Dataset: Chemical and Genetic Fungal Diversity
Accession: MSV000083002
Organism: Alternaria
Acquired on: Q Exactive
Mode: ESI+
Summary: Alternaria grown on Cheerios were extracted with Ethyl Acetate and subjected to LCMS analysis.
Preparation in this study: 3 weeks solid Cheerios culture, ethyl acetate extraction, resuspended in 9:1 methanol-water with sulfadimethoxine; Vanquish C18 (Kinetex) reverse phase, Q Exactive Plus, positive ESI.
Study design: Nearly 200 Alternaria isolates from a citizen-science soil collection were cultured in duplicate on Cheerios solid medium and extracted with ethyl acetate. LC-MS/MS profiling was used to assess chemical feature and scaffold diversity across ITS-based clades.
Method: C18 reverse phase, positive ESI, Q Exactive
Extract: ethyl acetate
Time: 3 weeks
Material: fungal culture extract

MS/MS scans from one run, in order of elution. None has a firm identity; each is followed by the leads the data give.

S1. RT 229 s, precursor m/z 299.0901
75.0439:2 81.0698:2 95.0853:2 107.0489:6[C7H7O+] 117.0696:3[C9H9+] 126.0546:4 131.0489:2 139.0314:1 145.0644:5[C10H9O+] 147.0440:2 147.0800:2 167.0270:5 173.0593:59[C11H9O2+] 174.0628:10 189.0906:2 192.0650:3 217.0860:2 230.0811:3 238.1431:1 249.1116:2 268.1174:3 299.0897:100[C17H15O5+ (precursor)]
ID: Best ion formula, uncertain: C17H15O5+. (p = 0.83)

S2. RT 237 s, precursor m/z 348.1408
81.0696:8[C6H9+] 109.1009:9[C8H13+] 120.0805:18[C8H10N+] 121.1008:8[C9H13+] 123.0437:10[C7H7O2+] 125.0594:9[C7H9O2+] 151.0727:8[C7H12NaO2+] 154.0494:20[C7H8NO3+] 155.0809:11 178.0833:14[C8H13NNaO2+] 189.1632:10[C14H21+] 210.0368:10[C7H9NNaO5+] 210.1122:15[C11H16NO3+] 257.0795:8[C15H13O4+ (CH10NNaO2 lost)] 262.0680:8[C11H13NNaO5+ (C5H10O lost)] 285.0746:27 290.0991:11[C13H17NNaO5+ (C3H6O lost)] 304.1146:19[C14H19NNaO5+ (C2H4O lost)] 329.1463:18 329.2091:13 331.0816:12 348.1401:100[C16H23NNaO6+ (precursor)]
ID: Best ion formula, uncertain: C16H23NNaO6+. (p = 0.68).
Possible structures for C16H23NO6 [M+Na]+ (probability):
0.35 Monocrotaline, CC1C(=O)OC2CCN3CC=C(COC(=O)C(C)(O)C1(C)O)C23
0.65 something else

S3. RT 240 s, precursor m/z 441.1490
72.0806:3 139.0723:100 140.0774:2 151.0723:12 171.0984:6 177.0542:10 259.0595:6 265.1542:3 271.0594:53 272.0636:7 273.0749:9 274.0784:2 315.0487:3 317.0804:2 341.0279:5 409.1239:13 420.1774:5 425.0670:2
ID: Likely metal adduct ion. (p = 0.57)

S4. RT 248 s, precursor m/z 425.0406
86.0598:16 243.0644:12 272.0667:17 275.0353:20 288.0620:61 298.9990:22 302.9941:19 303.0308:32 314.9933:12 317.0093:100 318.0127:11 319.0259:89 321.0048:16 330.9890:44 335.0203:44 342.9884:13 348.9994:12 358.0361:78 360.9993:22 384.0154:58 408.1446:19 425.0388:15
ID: Low-mass fragments fit 86.0598 C4H8NO+.

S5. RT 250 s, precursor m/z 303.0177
58.0653:1 78.9943:1[C2H4ClO+] 151.0380:1[C8H7O3+] 160.0752:1 184.9994:2[C8H6ClO3+] 189.1021:1 190.0621:7[C11H10O3+•] 191.0697:2[C11H11O3+] 217.0972:1 224.0227:1 225.0307:12[C11H10ClO3+ (C2H3ClO lost)] 226.0341:1 231.0646:2 250.0385:2[C13H11ClO3+•] 257.0438:1 267.0415:1[C13H12ClO4+ (HCl lost)] 274.0973:1 284.0550:1 285.0072:11[C13H11Cl2O3+ (H2O lost)] 285.0748:2 286.0109:1 303.0175:100[C13H13Cl2O4+ (precursor)]
ID: Best ion formula, uncertain: C13H13Cl2O4+. (p = 0.70)

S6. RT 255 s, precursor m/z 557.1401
151.0381:2 177.0883:2 191.0701:3[C11H11O3+] 203.0698:2 207.0981:3 235.0597:4[C12H11O5+] 243.0641:2 247.0604:2 259.0598:3 271.0595:4[C15H11O5+] 272.0648:2 273.0745:7[C15H13O5+] 274.0775:2 287.0553:2 360.1775:6 427.0592:2 511.1017:2 513.1525:4[C28H26NaO8+ (CO2 lost)] 539.1310:69[C29H24NaO9+ (H2O lost)] 539.2695:4 540.1342:10 557.1410:100[C29H26NaO10+ (precursor)]
ID: Best ion formula, uncertain: C29H26NaO10+. (p = 0.59)

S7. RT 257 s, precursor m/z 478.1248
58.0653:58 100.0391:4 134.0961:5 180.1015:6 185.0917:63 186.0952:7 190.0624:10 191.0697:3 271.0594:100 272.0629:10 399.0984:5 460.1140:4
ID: Low-mass fragments fit 134.0961 C9H12N+, 58.0653 C3H8N+.

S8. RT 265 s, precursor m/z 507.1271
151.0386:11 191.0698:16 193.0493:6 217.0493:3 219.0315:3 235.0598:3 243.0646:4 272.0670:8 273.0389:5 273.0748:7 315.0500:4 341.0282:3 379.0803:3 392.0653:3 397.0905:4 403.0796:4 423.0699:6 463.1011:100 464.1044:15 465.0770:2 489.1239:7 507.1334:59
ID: Candidate ion formulas, none certain: C27H23O10+, score 0.79. Assuming C27H23O10+: fragments: 463.1011 C25H19O9+, 423.0699 C22H15O9+, 397.0905 C21H17O8+, 315.0500 C16H11O7+, 273.0748 C15H13O5+, 273.0389 C14H9O6+, 193.0493 C10H9O4+, 191.0698 C11H11O3+, 151.0386 C8H7O3+.
